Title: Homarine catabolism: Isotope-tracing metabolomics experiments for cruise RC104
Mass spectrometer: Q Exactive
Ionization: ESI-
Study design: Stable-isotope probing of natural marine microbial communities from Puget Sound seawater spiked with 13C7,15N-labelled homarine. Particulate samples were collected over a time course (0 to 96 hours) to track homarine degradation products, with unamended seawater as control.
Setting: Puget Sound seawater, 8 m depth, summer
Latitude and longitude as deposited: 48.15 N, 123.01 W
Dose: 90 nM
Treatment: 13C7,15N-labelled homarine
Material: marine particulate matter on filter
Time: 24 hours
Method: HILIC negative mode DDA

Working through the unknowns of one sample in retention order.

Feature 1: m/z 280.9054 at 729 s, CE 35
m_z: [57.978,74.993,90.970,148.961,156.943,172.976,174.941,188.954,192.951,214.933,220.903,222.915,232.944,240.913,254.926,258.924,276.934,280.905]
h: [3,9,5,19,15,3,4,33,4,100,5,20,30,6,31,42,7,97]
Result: Likely inorganic or metal-containing ion.

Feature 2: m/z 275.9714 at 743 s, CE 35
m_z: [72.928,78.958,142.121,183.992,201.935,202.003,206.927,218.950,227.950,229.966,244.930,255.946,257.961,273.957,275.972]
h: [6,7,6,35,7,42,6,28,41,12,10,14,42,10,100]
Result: Likely inorganic or metal-containing ion.

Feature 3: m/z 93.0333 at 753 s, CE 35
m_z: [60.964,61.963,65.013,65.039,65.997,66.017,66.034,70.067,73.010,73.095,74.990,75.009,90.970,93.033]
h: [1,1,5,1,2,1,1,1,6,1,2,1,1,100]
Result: Precursor loses CO to 65.039. No formula scored well. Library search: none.
